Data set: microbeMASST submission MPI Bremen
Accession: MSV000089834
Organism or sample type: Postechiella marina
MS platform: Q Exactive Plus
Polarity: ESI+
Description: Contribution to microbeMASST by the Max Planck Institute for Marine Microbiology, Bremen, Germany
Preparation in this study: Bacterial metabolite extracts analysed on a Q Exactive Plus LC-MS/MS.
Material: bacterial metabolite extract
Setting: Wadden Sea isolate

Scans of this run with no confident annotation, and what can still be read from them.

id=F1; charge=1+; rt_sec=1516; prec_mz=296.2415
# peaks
* 59.050 -> 100 C3H7O+
* 89.060 -> 4 C4H9O2+
* 117.091 -> 36 C6H13O2+ (loss of C8H21NO3)
* 251.185 -> 15 C12H27O5+ (loss of C2H7N)
C14H34NO5+; most likely C14H30O5 as [M+NH4]+. No structure assigned.
Candidates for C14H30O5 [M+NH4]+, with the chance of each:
CCOCC(C)OCC(C)OCC(C)OCC(C)O: 27%
2-[2-[2-(2-ethoxypropoxy)propoxy]propoxy]propan-1-ol, CCOC(C)COC(C)COC(C)COC(C)CO: 8%
CCOCCCOCCCOCCCOCCCO (in silico): 3%
not listed: 62%

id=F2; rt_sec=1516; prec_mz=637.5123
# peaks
* 81.070 -> 7 C6H9+
* 83.086 -> 7 C6H11+
* 84.081 -> 21 C5H10N+
* 95.086 -> 9 C7H11+
* 97.101 -> 7 C7H13+
* 115.086 -> 8 C5H11N2O+
* 116.070 -> 9 C5H10NO2+
* 129.102 -> 100 C6H13N2O+
* 147.112 -> 12 C6H15N2O2+
* 184.072 -> 6
* 319.236 -> 7 C19H31N2O2+
* 334.240 -> 14 C23H30N2+•
* 337.247 -> 16 C19H33N2O3+
* 352.250 -> 14
* 355.257 -> 20
* 373.266 -> 8
* 401.351 -> 7 C26H45N2O+
* 406.331 -> 7 C25H44NO3+
* 419.363 -> 15 C26H47N2O2+
* 437.372 -> 28 C26H49N2O3+
* 455.380 -> 7
* 496.442 -> 14
* 637.513 -> 39 precursor
C37H69N2O6+; most likely C37H68N2O6 as [M+H]+. No structure assigned.

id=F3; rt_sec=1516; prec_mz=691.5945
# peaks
* 58.066 -> 30 C3H8N+
* 67.055 -> 12 C5H7+
* 69.070 -> 9 C5H9+
* 71.049 -> 5 C4H7O+
* 81.070 -> 29 C6H9+
* 82.073 -> 4
* 83.086 -> 10 C6H11+
* 85.065 -> 14 C5H9O+
* 95.086 -> 24 C7H11+
* 96.089 -> 6
* 97.101 -> 8 C7H13+
* 109.101 -> 8 C8H13+
* 121.101 -> 7 C9H13+
* 123.116 -> 8 C9H15+
* 129.102 -> 21 C6H13N2O+
* 135.116 -> 5 C10H15+
* 147.116 -> 12 C11H15+
* 148.120 -> 5
* 165.127 -> 9 C11H17O+
* 166.130 -> 5
* 183.137 -> 5 C11H19O2+
* 184.072 -> 10 C9H12O4+•
* 391.330 -> 4 C24H43N2O2+
* 409.341 -> 9 C24H45N2O3+
* 535.433 -> 11 C33H59O5+ (loss of C9H20N2)
* 536.437 -> 100
* 691.597 -> 5 precursor
Ion formula C42H79N2O5+; adduct and structure open. This scan alone may not settle the call.

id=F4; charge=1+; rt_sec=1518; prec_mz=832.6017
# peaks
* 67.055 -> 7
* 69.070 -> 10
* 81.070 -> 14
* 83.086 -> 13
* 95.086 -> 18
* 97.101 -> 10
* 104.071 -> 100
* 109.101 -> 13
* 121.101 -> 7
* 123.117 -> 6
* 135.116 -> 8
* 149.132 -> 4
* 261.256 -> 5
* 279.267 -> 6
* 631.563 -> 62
Small ions: 135.116 C10H15+, 123.117 C9H15+, 121.101 C9H13+, 109.101 C8H13+, 104.071 C4H10NO2+, 97.101 C7H13+, 95.086 C7H11+, 83.086 C6H11+, 81.070 C6H9+, 69.070 C5H9+, 67.055 C5H7+.

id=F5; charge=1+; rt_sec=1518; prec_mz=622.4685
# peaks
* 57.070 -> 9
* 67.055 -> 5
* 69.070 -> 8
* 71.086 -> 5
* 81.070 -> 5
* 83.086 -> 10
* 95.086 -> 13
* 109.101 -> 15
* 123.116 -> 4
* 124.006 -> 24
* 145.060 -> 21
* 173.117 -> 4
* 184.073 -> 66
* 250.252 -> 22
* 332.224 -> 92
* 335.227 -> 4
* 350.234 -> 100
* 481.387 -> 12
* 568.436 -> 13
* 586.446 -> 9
Small ions: 145.060 C5H9N2O3+, 109.101 C8H13+, 95.086 C7H11+, 83.086 C6H11+, 69.070 C5H9+, 57.070 C4H9+.

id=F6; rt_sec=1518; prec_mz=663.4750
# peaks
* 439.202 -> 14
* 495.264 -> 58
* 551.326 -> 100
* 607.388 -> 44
Best ion formula, uncertain: C35H69NO8P+. The selected precursor is its M+1 isotope peak.

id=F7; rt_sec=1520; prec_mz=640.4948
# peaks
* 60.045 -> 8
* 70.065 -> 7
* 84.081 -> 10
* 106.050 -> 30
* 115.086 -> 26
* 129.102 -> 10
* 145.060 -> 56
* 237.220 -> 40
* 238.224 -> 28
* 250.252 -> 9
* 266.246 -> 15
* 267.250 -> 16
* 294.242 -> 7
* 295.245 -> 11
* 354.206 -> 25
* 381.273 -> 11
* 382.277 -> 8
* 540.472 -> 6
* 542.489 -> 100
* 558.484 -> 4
[M+H]+ of C36H66N2O7; a weak lead is CCCC=CC(CCCCCCC(=O)NCC(=O)NC(CO)C(=O)O)OC(=O)CCCCCCCCCCCCCCCCC or something close to it. Likely class: Carboxylic acids and derivatives. The selected precursor is its M+1 isotope peak.

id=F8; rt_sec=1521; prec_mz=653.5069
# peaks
* 60.045 -> 15 C2H6NO+
* 67.055 -> 4 C5H7+
* 81.070 -> 7 C6H9+
* 83.086 -> 15 C6H11+
* 95.086 -> 14 C7H11+
* 97.101 -> 6 C7H13+
* 106.050 -> 58 C3H8NO3+
* 107.085 -> 4 C8H11+
* 109.101 -> 6 C8H13+
* 115.086 -> 29 C5H11N2O+
* 121.101 -> 4 C9H13+
* 123.117 -> 5 C9H15+
* 135.117 -> 4 C10H15+
* 137.131 -> 5 C10H17+
* 145.060 -> 100 C5H9N2O3+
* 149.132 -> 5 C11H17+
* 219.210 -> 15 C16H27+
* 237.220 -> 39 C16H29O+
* 249.222 -> 4 C17H29O+
* 266.247 -> 40 C17H32NO+
* 278.247 -> 19 C18H32NO+
* 284.259 -> 5 C17H34NO2+
* 294.242 -> 22 C18H32NO2+
* 312.252 -> 16 C18H34NO3+
* 381.272 -> 26
* 395.288 -> 5 C22H39N2O4+
* 399.282 -> 17
* 619.496 -> 5
C37H69N2O7+; most likely C37H68N2O7 as [M+H]+. No structure assigned. Likely class: Carboxylic acids and derivatives.
Candidates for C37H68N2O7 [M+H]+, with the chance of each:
CC(C)CCCCCCCC=CCCC(=O)OC(CCCCCCCCCCCC(C)C)CC(=O)NCC(=O)NC(CO)C(=O)O: 20%
CCCCCCC=CCCCCCCCC(=O)OC(CCCCCCCC)CCCCCCC(=O)NCC(=O)NC(CO)C(=O)O: 16%
not listed: 64%

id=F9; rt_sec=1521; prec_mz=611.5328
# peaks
* 70.066 -> 28 C4H8N+
* 76.039 -> 22 C2H6NO2+
* 81.070 -> 4 C6H9+
* 83.086 -> 4 C6H11+
* 84.044 -> 4 C4H6NO+
* 84.081 -> 10 C5H10N+
* 95.086 -> 5 C7H11+
* 109.101 -> 5 C8H13+
* 115.086 -> 100 C5H11N2O+
* 116.070 -> 11 C5H10NO2+
* 129.066 -> 11 C5H9N2O2+
* 129.102 -> 42 C6H13N2O+
* 130.050 -> 19 C5H8NO3+
* 147.075 -> 7 C5H11N2O3+
* 237.221 -> 11 C16H29O+
* 312.251 -> 10
* 351.298 -> 18
* 352.283 -> 4 C21H38NO3+
* 355.067 -> 4
* 355.259 -> 5 C19H35N2O4+
* 356.070 -> 4
* 369.310 -> 12 C21H41N2O3+
* 411.357 -> 10 C24H47N2O3+
[M+H]+ of C36H70N2O5; a weak lead is 5-amino-2-(9-undecanoyloxyicosanoylamino)pentanoic acid, CCCCCCCCCCCC(CCCCCCCC(=O)NC(CCCN)C(=O)O)OC(=O)CCCCCCCCCC or something close to it.

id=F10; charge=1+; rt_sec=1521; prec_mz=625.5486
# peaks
* 70.065 -> 28 C4H8N+
* 115.086 -> 100 C5H11N2O+
* 116.070 -> 8 C5H10NO2+
* 133.097 -> 4 C5H13N2O2+
* 347.304 -> 9
* 357.309 -> 5 C20H41N2O3+
* 365.315 -> 22 C22H41N2O2+
* 366.298 -> 10 C22H40NO3+
* 383.325 -> 12 C22H43N2O3+
C37H73N2O5+; most likely C37H72N2O5 as [M+H]+. No structure assigned. Likely class: Carboxylic acids and derivatives.
Candidates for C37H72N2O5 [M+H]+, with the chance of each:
Ornithine-containing lipid, CC(C)CCCCCCCCCCCC(=O)OC(CCCCCCCCCCCC(C)C)CC(=O)NC(CCCN)C(=O)O: 15%
CCCCCCCCCCCCCCC(CC(=O)NC(CCCN)C(=O)O)OC(=O)CCCCCCCCCCCC(C)C (in silico): 6%
CCCCCCCCCCCCCCC(=O)OC(CCCCCCCCCCCCCC)CC(=O)NC(CCCN)C(=O)O (in silico): 3%
not listed: 76%

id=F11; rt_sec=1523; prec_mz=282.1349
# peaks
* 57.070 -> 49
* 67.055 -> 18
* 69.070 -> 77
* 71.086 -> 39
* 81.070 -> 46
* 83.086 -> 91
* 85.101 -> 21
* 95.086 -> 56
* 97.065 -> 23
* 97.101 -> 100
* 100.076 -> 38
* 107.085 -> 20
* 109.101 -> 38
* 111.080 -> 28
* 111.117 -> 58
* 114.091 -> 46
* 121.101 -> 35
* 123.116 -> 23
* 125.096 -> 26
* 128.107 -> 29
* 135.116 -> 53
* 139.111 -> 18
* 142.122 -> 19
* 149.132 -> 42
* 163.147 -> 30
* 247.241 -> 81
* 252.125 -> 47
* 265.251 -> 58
Mass differences fit CH2O to 252.125. Small ions: 163.147 C12H19+, 149.132 C11H17+, 135.116 C10H15+, 128.107 C7H14NO+, 125.096 C8H13O+, 123.116 C9H15+, 121.101 C9H13+, 114.091 C6H12NO+, 111.117 C8H15+, 111.080 C7H11O+, 109.101 C8H13+, 107.085 C8H11+, 100.076 C5H10NO+, 97.101 C7H13+, 97.065 C6H9O+, 95.086 C7H11+, 85.101 C6H13+, 83.086 C6H11+, 81.070 C6H9+, 71.086 C5H11+, 69.070 C5H9+, 67.055 C5H7+, 57.070 C4H9+.

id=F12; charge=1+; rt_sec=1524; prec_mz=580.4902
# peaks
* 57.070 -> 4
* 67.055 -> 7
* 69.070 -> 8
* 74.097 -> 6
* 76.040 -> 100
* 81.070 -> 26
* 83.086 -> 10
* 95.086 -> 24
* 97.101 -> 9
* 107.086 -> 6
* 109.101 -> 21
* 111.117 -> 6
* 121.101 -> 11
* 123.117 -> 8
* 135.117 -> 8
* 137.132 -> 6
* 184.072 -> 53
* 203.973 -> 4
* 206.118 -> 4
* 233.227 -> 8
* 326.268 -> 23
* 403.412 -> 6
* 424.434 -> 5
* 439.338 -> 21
Small ions: 135.117 C10H15+, 123.117 C9H15+, 121.101 C9H13+, 111.117 C8H15+, 109.101 C8H13+, 107.086 C8H11+, 97.101 C7H13+, 95.086 C7H11+, 83.086 C6H11+, 81.070 C6H9+, 76.040 C2H6NO2+, 74.097 C4H12N+, 69.070 C5H9+, 67.055 C5H7+.

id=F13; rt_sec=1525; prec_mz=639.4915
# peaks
* 60.045 -> 15 C2H6NO+
* 70.066 -> 9 C4H8N+
* 81.070 -> 7 C6H9+
* 83.086 -> 8 C6H11+
* 84.081 -> 21 C5H10N+
* 88.039 -> 9 C3H6NO2+
* 95.086 -> 7 C7H11+
* 97.101 -> 8 C7H13+
* 106.050 -> 46 C3H8NO3+
* 111.116 -> 5 C8H15+
* 115.086 -> 33 C5H11N2O+
* 121.101 -> 7 C9H13+
* 129.102 -> 34 C6H13N2O+
* 130.086 -> 6 C6H12NO2+
* 145.060 -> 92 C5H9N2O3+
* 147.112 -> 6 C6H15N2O2+
* 163.070 -> 8 C5H11N2O4+
* 223.205 -> 6 C15H27O+
* 237.220 -> 100 C16H29O+
* 266.247 -> 45 C17H32NO+
* 278.246 -> 7
* 294.242 -> 28 C18H32NO2+
* 312.252 -> 9 C18H34NO3+
* 365.313 -> 6
* 381.271 -> 21
* 383.323 -> 6
* 399.282 -> 12
* 583.422 -> 5
C36H67N2O7+; most likely C36H66N2O7 as [M+H]+. No structure assigned. Likely class: Carboxylic acids and derivatives.
Candidates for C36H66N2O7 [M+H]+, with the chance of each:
CC(C)CCCCCCCC=CCCC(=O)OC(CCCCCCCCCCC(C)C)CC(=O)NCC(=O)NC(CO)C(=O)O: 19%
CCCCCC=CCCCCCCCC(=O)OC(CCCCCCCC)CCCCCCC(=O)NCC(=O)NC(CO)C(=O)O: 12%
not listed: 69%

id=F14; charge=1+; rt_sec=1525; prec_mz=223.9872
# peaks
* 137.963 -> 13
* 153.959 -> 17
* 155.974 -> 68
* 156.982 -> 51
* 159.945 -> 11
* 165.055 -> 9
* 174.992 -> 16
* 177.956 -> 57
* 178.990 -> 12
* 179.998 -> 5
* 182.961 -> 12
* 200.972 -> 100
Likely inorganic or metal-containing ion.

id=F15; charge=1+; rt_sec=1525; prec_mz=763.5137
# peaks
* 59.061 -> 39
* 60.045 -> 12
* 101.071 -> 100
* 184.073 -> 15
Small ions: 101.071 C4H9N2O+, 60.045 C2H6NO+, 59.061 C2H7N2+.

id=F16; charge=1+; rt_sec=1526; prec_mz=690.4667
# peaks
* 58.066 -> 28 C3H8N+
* 67.055 -> 12 C5H7+
* 69.070 -> 11 C5H9+
* 71.049 -> 6 C4H7O+
* 81.070 -> 28 C6H9+
* 83.086 -> 9 C6H11+
* 85.065 -> 13 C5H9O+
* 95.086 -> 29 C7H11+
* 97.101 -> 9 C7H13+
* 109.101 -> 8 C8H13+
* 121.101 -> 7 C9H13+
* 123.116 -> 8 C9H15+
* 135.116 -> 6 C10H15+
* 137.132 -> 5 C10H17+
* 147.116 -> 14 C11H15+
* 165.127 -> 11 C11H17O+
* 183.137 -> 6 C11H19O2+
* 184.072 -> 9 C5H15NO4P+
* 535.434 -> 100 C33H59O5+ (loss of C3H10NO4P)
C36H69NO9P+; most likely C36H68NO9P as [M+H]+. No structure assigned. Likely class: Glycerophospholipids.

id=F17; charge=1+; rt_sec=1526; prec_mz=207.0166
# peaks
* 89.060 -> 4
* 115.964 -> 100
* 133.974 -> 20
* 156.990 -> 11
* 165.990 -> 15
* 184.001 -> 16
Likely inorganic or metal-containing ion.

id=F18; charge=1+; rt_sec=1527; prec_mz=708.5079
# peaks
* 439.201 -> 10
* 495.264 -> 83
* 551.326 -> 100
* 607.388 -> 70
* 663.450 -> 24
Candidate ion formulas, none certain: C44H71NO4P+, score 0.09.

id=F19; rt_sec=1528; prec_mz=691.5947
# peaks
* 58.066 -> 32 C3H8N+
* 67.055 -> 12 C5H7+
* 69.070 -> 10 C5H9+
* 71.050 -> 7 C4H7O+
* 81.070 -> 30 C6H9+
* 82.073 -> 5
* 83.086 -> 10 C6H11+
* 84.081 -> 4 C5H10N+
* 85.065 -> 15 C5H9O+
* 95.086 -> 28 C7H11+
* 96.089 -> 7
* 97.101 -> 7 C7H13+
* 109.101 -> 8 C8H13+
* 121.101 -> 7 C9H13+
* 123.116 -> 7 C9H15+
* 129.102 -> 18 C6H13N2O+
* 135.116 -> 5 C10H15+
* 147.116 -> 10 C11H15+
* 148.120 -> 5
* 165.127 -> 10 C11H17O+
* 183.137 -> 6 C11H19O2+
* 184.073 -> 10 C9H12O4+•
* 409.341 -> 7 C24H45N2O3+
* 535.433 -> 10 C33H59O5+ (loss of C9H20N2)
* 536.437 -> 100
Ion formula C42H79N2O5+; adduct and structure open. This scan alone may not settle the call.
